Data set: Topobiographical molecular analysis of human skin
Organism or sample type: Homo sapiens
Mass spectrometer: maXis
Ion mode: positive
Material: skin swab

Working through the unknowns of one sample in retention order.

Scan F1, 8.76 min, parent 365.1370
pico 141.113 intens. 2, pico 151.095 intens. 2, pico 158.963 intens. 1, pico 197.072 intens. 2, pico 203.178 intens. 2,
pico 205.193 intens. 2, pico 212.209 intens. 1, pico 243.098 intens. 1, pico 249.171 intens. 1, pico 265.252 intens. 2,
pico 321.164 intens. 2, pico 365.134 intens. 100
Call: Ion formula probably C20H22NaO5+. This scan alone may not settle the call.

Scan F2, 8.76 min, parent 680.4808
pico 199.167 intens. 16, pico 215.153 intens. 7, pico 227.199 intens. 11, pico 251.042 intens. 14, pico 307.106 intens. 7 <C16H20O4P+>,
pico 327.079 intens. 28, pico 328.076 intens. 13, pico 337.097 intens. 12, pico 365.137 intens. 8, pico 383.141 intens. 70 <C22H24O4P+>,
pico 384.144 intens. 27, pico 439.201 intens. 51 <C26H32O4P+>, pico 440.203 intens. 8, pico 495.263 intens. 14 <C30H40O4P+>, pico 496.268 intens. 8,
pico 551.333 intens. 12, pico 608.390 intens. 10 <C37H55NO4P+ (C5H12 lost)>, pico 663.451 intens. 100 <C42H64O4P+ (NH3 lost)>, pico 664.454 intens. 51, pico 665.461 intens. 19,
pico 666.457 intens. 7, pico 676.950 intens. 7
Call: [M+NH4]+ of C42H63O4P, probably Tris(2,4-di-tert-butylphenyl)phosphate, CC(C)(C)c1ccc(OP(=O)(Oc2ccc(C(C)(C)C)cc2C(C)(C)C)Oc2ccc(C(C)(C)C)cc2C(C)(C)C)c(C(C)(C)C)c1.
Candidates for C42H63O4P [M+NH4]+, with the chance of each: 0.80 Tris(2,4-di-tert-butylphenyl)phosphate, CC(C)(C)c1ccc(OP(=O)(Oc2ccc(C(C)(C)C)cc2C(C)(C)C)Oc2ccc(C(C)(C)C)cc2C(C)(C)C)c(C(C)(C)C)c1; 0.20 something else

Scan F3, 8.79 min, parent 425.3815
pico 107.084 intens. 10 <C8H11+>, pico 109.099 intens. 17 <C8H13+>, pico 119.084 intens. 12 <C9H11+>, pico 121.101 intens. 11 <C9H13+>, pico 123.115 intens. 12 <C9H15+>,
pico 135.115 intens. 20 <C10H15+>, pico 137.132 intens. 11 <C10H17+>, pico 149.131 intens. 17 <C11H17+>, pico 163.149 intens. 11 <C12H19+>, pico 175.147 intens. 11 <C13H19+>,
pico 176.151 intens. 11, pico 177.163 intens. 23 <C13H21+>, pico 188.150 intens. 9, pico 189.163 intens. 18 <C14H21+>, pico 195.174 intens. 19 <C13H23O+>,
pico 201.161 intens. 13 <C15H21+>, pico 203.178 intens. 18 <C15H23+>, pico 257.229 intens. 11, pico 285.256 intens. 12 <C21H33+>, pico 407.360 intens. 19,
pico 408.370 intens. 16, pico 425.375 intens. 100 <C30H49O+ (precursor)>
Call: Ion formula probably C30H49O+.

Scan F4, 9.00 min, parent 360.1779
pico 105.033 intens. 39 <C7H5O+>, pico 106.035 intens. 8, pico 111.118 intens. 8, pico 121.073 intens. 9, pico 158.963 intens. 7,
pico 163.075 intens. 100 <C10H11O2+>, pico 164.075 intens. 16, pico 165.083 intens. 7
Call: [M+NH4]+ of C20H22O5; probably Di(propylene glycol) dibenzoate, CC(COCC(C)OC(=O)c1ccccc1)OC(=O)c1ccccc1 or a near isomer. Likely class: Benzene and substituted derivatives.
Candidates for C20H22O5 [M+NH4]+, with the chance of each: 0.34 Di(propylene glycol) dibenzoate, CC(COCC(C)OC(=O)c1ccccc1)OC(=O)c1ccccc1; 0.14 2-(2-benzoyloxypropoxy)propyl benzoate, CC(COC(=O)c1ccccc1)OCC(C)OC(=O)c1ccccc1; 0.06 2-(1-benzoyloxypropan-2-yloxy)propyl benzoate, CC(COC(=O)c1ccccc1)OC(C)COC(=O)c1ccccc1; 0.04 3-(3-benzoyloxypropoxy)propyl benzoate, O=C(OCCCOCCCOC(=O)c1ccccc1)c1ccccc1; 0.42 something else

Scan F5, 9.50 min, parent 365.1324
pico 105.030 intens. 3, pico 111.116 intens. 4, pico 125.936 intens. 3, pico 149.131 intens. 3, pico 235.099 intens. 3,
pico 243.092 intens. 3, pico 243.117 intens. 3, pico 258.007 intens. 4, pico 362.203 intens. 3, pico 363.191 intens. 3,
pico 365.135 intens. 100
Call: Ion formula probably C20H22NaO5+. This scan alone may not settle the call.

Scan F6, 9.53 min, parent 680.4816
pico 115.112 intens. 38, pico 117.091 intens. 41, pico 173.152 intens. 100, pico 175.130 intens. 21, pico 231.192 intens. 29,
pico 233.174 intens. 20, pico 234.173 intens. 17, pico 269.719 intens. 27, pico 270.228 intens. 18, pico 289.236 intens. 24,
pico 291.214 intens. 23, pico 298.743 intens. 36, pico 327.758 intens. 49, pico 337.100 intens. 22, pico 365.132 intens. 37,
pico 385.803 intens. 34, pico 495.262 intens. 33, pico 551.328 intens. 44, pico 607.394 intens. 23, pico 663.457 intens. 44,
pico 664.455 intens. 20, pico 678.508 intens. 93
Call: Ion formula probably C42H67NO4P+. This scan alone may not settle the call.

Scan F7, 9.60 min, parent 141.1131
pico 112.087 intens. 32 <C5H10N3+ (CH3N lost)>, pico 113.089 intens. 10, pico 121.044 intens. 4, pico 122.046 intens. 4, pico 122.097 intens. 3,
pico 126.987 intens. 4, pico 141.113 intens. 100 <C6H13N4+ (precursor)>
Call: [M+H]+ of C6H12N4; best candidate, uncertain: Methenamine, C1N2CN3CN1CN(C2)C3.
Candidates for C6H12N4 [M+H]+, with the chance of each: 0.66 Methenamine, C1N2CN3CN1CN(C2)C3; 0.06 1,3,5-triazatricyclo[3.3.1.03,7]nonan-7-amine, NC12CN3CN(CN1C3)C2; 0.28 something else

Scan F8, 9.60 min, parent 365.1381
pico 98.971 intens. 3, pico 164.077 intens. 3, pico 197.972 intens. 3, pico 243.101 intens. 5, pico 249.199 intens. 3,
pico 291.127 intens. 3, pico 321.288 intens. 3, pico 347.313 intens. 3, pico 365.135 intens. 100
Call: Ion formula probably C20H22NaO5+. This scan alone may not settle the call.

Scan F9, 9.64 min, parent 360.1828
pico 104.865 intens. 6, pico 105.033 intens. 27 <C7H5O+>, pico 107.968 intens. 6, pico 158.961 intens. 6, pico 163.074 intens. 100 <C10H11O2+>,
pico 164.078 intens. 10, pico 190.898 intens. 6, pico 211.020 intens. 5, pico 226.952 intens. 5, pico 249.187 intens. 6,
pico 256.110 intens. 6 <C19H14N+>
Call: [M+NH4]+ of C20H22O5; probably Di(propylene glycol) dibenzoate, CC(COCC(C)OC(=O)c1ccccc1)OC(=O)c1ccccc1 or a near isomer.
Candidates for C20H22O5 [M+NH4]+, with the chance of each: 0.33 Di(propylene glycol) dibenzoate, CC(COCC(C)OC(=O)c1ccccc1)OC(=O)c1ccccc1; 0.14 2-(2-benzoyloxypropoxy)propyl benzoate, CC(COC(=O)c1ccccc1)OCC(C)OC(=O)c1ccccc1; 0.06 2-(1-benzoyloxypropan-2-yloxy)propyl benzoate, CC(COC(=O)c1ccccc1)OC(C)COC(=O)c1ccccc1; 0.04 3-(3-benzoyloxypropoxy)propyl benzoate, O=C(OCCCOCCCOC(=O)c1ccccc1)c1ccccc1; 0.43 something else

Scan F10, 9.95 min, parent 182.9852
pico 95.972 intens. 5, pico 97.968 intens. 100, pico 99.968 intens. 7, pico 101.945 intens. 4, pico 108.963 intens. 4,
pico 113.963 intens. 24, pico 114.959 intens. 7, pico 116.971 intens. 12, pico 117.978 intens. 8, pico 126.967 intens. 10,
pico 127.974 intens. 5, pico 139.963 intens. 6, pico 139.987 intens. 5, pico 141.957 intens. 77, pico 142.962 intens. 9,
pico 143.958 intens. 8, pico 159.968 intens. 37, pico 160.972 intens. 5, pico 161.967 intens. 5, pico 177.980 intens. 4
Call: Reads as inorganic or metal-containing ion.
